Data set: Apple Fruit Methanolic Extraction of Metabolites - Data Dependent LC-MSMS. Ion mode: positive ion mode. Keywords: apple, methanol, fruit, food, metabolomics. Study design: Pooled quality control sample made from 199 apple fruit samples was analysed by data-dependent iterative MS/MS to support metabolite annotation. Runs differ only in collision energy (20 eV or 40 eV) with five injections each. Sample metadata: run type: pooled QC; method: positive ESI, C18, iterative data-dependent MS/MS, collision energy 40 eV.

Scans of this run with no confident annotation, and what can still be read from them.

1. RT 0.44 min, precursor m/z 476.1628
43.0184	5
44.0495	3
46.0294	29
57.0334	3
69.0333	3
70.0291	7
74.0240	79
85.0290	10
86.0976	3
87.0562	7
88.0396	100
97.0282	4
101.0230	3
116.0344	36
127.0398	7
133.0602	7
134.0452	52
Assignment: By mass alone: 127.0398 C6H7O3+, 116.0344 C4H6NO3+, 88.0396 C3H6NO2+, 87.0562 C3H7N2O+, 85.0290 C4H5O2+, 74.0240 C2H4NO2+, 70.0291 C3H4NO+. Formula: undetermined. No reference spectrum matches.

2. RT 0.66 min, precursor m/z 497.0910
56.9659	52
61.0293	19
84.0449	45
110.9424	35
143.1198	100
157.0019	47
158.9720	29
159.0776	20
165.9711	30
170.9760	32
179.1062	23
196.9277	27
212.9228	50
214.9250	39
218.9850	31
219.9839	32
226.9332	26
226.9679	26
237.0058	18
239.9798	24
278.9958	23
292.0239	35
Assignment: By mass alone: 84.0449 C4H6NO+, 61.0293 C2H5O2+. Possible markers: 84.0449 (glutamate or glutamine fragment). Formula: undetermined. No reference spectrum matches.

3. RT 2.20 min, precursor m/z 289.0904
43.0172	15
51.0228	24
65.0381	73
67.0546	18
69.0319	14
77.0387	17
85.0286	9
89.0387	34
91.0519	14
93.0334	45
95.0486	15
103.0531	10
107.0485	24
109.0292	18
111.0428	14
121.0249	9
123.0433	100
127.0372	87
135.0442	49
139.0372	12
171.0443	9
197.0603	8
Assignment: Neutral losses: C6H10O5 to 127.0372. By mass alone: 109.0292 C6H5O2+, 89.0387 C7H5+, 85.0286 C4H5O2+, 77.0387 C6H5+, 67.0546 C5H7+, 65.0381 C5H5+, 51.0228 C4H3+, 43.0172 C2H3O+. Formula: undetermined. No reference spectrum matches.

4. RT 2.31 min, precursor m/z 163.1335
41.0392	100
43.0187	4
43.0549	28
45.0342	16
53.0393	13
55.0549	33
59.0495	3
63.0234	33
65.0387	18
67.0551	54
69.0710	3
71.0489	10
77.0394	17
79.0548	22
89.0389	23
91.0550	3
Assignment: Ion C8H19O3+, likely [M+H]+ of C8H18O3; structure open.
Peak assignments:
- 79.0548 = C6H7+
- 71.0489 = C4H7O+
- 67.0551 = C5H7+
- 65.0387 = C5H5+
- 55.0549 = C4H7+
- 53.0393 = C4H5+
- 45.0342 = C2H5O+
- 43.0549 = C3H7+
- 43.0187 = C2H3O+
- 41.0392 = C3H5+

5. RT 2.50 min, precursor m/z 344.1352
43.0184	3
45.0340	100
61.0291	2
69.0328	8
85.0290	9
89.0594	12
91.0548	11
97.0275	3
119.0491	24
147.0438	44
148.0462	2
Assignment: [M+NH4]+ of C15H18O8; a weak lead is O=C(O)C=Cc1ccc(OC2OC(CO)C(O)C(O)C2O)cc1 or something close to it. This scan alone may not settle the call.
Candidates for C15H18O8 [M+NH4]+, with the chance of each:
- O=C(O)C=Cc1ccc(OC2OC(CO)C(O)C(O)C2O)cc1, p=0.31
- O=C(C=Cc1ccccc1O)OC1OC(CO)C(O)C(O)C1O, p=0.08
- Coumaroyl Hexoside, O=C(C=Cc1ccc(O)cc1)OC1OC(CO)C(O)C(O)C1O, p=0.05
- other, p=0.56
Peak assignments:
- 147.0438 = C9H7O2+
- 119.0491 = C8H7O+
- 91.0548 = C7H7+
- 89.0594 = C4H9O2+
- 85.0290 = C4H5O2+
- 69.0328 = C4H5O+
- 45.0340 = C2H5O+

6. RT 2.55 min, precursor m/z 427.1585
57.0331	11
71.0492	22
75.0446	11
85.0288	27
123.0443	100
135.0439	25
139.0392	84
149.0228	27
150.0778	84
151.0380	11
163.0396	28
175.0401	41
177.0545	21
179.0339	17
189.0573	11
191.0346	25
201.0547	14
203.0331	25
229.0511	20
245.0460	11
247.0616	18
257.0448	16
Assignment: Ion C16H23N6O8+, likely [M+H]+ of C16H22N6O8; structure open. This scan alone may not settle the call.
Candidates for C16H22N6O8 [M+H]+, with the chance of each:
- CC(O)C(NC(=O)N(C)c1ncnc2c1ncn2C1OC(CO)C(O)C1O)C(=O)O, p=0.38
- other, p=0.62
Peak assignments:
- 201.0547 = C12H9O3+
- 179.0339 = C9H7O4+
- 177.0545 = C10H9O3+
- 175.0401 = C10H7O3+
- 163.0396 = C9H7O3+
- 151.0380 = C6H5N3O2+•
- 150.0778 = C6H8N5+
- 149.0228 = C8H5O3+
- 139.0392 = C7H7O3+
- 135.0439 = C8H7O2+
- 123.0443 = C7H7O2+
- 85.0288 = C4H5O2+
- 75.0446 = C3H7O2+
- 71.0492 = C4H7O+
- 57.0331 = C3H5O+

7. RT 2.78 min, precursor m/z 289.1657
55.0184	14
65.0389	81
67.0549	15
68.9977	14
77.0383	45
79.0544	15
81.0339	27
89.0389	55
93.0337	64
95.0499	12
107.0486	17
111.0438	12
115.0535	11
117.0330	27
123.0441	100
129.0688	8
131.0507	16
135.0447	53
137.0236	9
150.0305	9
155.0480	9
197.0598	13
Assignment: Ion formula probably C14H25O6+.
Peak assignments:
- 137.0236 = C7H5O3+
- 135.0447 = C8H7O2+
- 123.0441 = C7H7O2+
- 117.0330 = C8H5O+
- 115.0535 = C9H7+
- 111.0438 = C6H7O2+
- 107.0486 = C7H7O+
- 95.0499 = C6H7O+
- 93.0337 = C6H5O+
- 89.0389 = C7H5+
- 81.0339 = C5H5O+
- 79.0544 = C6H7+
- 77.0383 = C6H5+
- 68.9977 = C3HO2+
- 67.0549 = C5H7+
- 65.0389 = C5H5+
- 55.0184 = C3H3O+

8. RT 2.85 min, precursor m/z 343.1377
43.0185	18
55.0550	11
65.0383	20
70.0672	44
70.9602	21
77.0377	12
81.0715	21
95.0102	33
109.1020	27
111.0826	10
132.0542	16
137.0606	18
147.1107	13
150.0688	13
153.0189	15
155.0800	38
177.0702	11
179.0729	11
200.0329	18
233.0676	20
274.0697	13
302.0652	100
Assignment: The ion is C14H24NaO8+. This scan alone may not settle the call. Much of the strong signal is not assigned to this ion.
